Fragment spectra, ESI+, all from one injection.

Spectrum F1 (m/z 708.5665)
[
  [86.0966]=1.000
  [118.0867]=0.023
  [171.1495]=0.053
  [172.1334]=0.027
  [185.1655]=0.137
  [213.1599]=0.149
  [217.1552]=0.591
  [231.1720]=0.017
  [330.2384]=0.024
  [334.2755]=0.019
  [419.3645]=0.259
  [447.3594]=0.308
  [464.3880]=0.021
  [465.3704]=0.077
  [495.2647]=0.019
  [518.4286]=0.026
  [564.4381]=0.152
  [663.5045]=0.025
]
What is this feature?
By mass alone: 171.1495 C9H19N2O+, 86.0966 C5H12N+. Possible markers: 86.0966 (leucine or isoleucine immonium). tR 5.8 min.

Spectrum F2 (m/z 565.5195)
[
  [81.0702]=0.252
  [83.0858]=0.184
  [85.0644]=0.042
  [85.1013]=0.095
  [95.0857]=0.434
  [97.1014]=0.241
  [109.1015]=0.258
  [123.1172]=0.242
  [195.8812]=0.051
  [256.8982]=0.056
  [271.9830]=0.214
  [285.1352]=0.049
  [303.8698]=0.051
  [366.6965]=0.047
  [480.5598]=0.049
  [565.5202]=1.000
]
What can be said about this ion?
Best ion formula, uncertain: C36H69O4+. tR 7.7 min.
Annotated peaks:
- 81.0702 = C6H9+
- 83.0858 = C6H11+
- 85.0644 = C5H9O+
- 85.1013 = C6H13+
- 95.0857 = C7H11+
- 97.1014 = C7H13+
- 109.1015 = C8H13+
- 123.1172 = C9H15+
- 565.5202 = C36H69O4+ (precursor)

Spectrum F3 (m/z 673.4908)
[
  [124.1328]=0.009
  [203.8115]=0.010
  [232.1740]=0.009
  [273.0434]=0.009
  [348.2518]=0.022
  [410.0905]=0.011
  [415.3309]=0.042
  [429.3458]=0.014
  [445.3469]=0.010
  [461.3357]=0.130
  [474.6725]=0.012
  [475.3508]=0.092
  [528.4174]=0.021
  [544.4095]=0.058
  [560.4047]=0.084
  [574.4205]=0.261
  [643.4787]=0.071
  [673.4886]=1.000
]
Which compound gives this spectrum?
C36H66N4NaO6+; most likely C36H66N4O6 as [M+Na]+. No structure assigned. Likely class: Peptidomimetics. This ion alone may not settle the call. tR 5.8 min.
Annotated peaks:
- 348.2518 = C19H35NNaO3+
- 643.4787 = C35H64N4NaO5+ (loss of CH2O)
- 673.4886 = C36H66N4NaO6+ (precursor)

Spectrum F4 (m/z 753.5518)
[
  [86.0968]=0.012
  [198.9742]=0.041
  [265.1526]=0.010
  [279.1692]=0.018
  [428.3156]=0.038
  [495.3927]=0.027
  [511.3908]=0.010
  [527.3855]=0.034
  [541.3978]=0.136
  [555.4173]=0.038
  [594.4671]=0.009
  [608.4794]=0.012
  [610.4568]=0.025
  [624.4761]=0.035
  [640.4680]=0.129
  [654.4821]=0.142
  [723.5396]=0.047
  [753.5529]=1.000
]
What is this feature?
Neutral losses: CH2O to 723.5396. By mass alone: 86.0968 C5H12N+. tR 6.1 min.

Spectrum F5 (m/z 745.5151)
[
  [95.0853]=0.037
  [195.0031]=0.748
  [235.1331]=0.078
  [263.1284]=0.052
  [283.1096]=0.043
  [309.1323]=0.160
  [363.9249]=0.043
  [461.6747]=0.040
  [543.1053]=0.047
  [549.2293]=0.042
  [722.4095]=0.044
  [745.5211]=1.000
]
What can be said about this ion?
By mass alone: 95.0853 C7H11+. Ranked ion formulas (unconfirmed): C42H75NaO7P+ (68% of fragment height). tR 6.9 min.

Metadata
Species: Bacillus subtilis
Mass spectrometer: Q Exactive
Preparation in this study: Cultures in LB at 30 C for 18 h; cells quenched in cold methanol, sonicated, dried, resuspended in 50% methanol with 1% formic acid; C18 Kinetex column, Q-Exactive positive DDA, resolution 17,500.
Medium: LB
Project: Bacilus subtilis fungus interaction II
Accession: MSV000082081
